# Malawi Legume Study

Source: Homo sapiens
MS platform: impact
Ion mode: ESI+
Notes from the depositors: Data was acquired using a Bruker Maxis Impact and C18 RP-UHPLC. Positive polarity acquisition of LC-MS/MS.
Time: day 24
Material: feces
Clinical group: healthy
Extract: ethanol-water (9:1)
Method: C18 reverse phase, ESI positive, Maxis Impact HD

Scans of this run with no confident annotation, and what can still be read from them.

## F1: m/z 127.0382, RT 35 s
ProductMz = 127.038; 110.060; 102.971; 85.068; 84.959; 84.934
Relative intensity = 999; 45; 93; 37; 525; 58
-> Best ion formula, uncertain: C6H7O3+. This scan alone may not settle the call.

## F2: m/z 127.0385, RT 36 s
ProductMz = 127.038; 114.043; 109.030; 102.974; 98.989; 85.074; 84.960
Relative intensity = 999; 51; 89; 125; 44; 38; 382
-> Best ion formula, uncertain: C6H7O3+. This scan alone may not settle the call.

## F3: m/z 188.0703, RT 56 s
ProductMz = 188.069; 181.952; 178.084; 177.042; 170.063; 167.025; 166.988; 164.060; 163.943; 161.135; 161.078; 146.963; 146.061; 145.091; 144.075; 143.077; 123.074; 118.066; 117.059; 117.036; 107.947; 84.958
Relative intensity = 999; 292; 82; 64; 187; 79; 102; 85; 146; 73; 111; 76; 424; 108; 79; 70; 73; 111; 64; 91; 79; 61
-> Low-mass fragments fit 118.066 C8H8N+.

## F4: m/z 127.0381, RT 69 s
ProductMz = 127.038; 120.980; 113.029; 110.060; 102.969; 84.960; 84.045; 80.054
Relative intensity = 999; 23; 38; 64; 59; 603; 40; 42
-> Reads as inorganic or metal-containing ion. Confidence 0.80.

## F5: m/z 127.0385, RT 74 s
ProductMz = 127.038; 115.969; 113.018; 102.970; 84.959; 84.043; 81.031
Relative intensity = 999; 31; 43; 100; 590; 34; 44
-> Reads as inorganic or metal-containing ion. Confidence 0.80.

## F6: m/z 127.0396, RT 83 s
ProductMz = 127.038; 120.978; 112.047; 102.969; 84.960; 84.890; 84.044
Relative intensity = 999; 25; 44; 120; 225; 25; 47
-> Best ion formula, uncertain: C6H7O3+. This scan alone may not settle the call.

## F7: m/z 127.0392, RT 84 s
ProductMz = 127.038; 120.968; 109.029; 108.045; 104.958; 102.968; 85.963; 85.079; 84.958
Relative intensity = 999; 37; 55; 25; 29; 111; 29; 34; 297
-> Reads as inorganic or metal-containing ion. Confidence 0.80.

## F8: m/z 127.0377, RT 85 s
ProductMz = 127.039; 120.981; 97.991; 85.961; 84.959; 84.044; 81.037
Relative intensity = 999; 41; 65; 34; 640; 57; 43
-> Reads as inorganic or metal-containing ion. This scan alone may not settle the call. Confidence 0.74.

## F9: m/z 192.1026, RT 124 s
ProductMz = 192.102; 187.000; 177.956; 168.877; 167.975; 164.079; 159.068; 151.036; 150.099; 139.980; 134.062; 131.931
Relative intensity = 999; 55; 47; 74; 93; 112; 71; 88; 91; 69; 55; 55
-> The ion is C11H14NO2+. This scan alone may not settle the call.

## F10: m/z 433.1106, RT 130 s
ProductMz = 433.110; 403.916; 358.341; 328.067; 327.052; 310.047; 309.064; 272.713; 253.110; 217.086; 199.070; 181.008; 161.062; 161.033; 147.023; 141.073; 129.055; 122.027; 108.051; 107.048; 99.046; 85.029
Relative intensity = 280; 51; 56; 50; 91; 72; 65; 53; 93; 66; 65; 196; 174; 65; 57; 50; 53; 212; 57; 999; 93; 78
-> Low-mass fragments fit 129.055 C6H9O3+, 85.029 C4H5O2+.

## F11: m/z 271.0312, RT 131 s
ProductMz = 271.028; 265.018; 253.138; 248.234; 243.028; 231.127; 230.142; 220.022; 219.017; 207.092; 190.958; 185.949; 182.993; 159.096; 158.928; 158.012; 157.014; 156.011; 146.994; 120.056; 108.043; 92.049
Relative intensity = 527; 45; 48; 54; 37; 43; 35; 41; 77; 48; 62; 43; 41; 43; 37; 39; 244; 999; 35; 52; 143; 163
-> Low-mass fragments fit 92.049 C6H6N+. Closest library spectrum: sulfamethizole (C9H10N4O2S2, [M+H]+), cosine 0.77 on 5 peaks; too weak to name it.

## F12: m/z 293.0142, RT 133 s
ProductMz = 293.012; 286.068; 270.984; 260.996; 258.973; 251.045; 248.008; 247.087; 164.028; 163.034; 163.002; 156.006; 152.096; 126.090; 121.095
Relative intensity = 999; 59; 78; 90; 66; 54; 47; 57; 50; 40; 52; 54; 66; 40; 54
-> Best ion formula, uncertain: C9H10N4NaO2S2+. This scan alone may not settle the call.

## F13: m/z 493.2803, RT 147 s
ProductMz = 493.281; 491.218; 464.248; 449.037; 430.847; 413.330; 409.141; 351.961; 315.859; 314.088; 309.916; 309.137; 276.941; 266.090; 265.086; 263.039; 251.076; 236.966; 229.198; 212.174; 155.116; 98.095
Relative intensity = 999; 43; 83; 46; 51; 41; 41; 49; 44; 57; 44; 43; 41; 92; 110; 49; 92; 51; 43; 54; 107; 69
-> The ion is C28H37N4O4+. This scan alone may not settle the call.

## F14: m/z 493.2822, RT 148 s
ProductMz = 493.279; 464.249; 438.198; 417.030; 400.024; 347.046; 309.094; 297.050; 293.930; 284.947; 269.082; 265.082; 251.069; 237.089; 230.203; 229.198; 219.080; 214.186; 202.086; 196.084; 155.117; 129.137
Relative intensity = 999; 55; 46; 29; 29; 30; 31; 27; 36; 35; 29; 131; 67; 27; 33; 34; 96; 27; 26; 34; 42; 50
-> The ion is C28H37N4O4+. This scan alone may not settle the call.

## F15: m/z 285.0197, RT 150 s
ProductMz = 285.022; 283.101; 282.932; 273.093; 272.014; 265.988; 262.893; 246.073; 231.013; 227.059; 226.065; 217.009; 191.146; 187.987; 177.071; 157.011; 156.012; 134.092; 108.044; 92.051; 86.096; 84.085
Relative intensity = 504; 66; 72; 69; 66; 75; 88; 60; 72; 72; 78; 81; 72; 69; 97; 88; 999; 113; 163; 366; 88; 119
annotation = precursor; -; -; -; -; -; -; -; -; -; -; -; -; -; -; -; C6H6NO2S+; -; C6H6NO+; C6H6N+; -; -
-> [M+H]+ of C10H9ClN4O2S; best candidate, uncertain: Sulfachloropyridazine, Nc1ccc(S(=O)(=O)Nc2ccc(Cl)nn2)cc1. Class: Benzene and substituted derivatives. Confidence 0.56.
Ranked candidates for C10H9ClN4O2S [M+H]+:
- Sulfachloropyridazine, Nc1ccc(S(=O)(=O)Nc2ccc(Cl)nn2)cc1 (0.56)
- Sulfaclozine, Nc1ccc(S(=O)(=O)Nc2cncc(Cl)n2)cc1 (0.25)
- not listed (0.19)
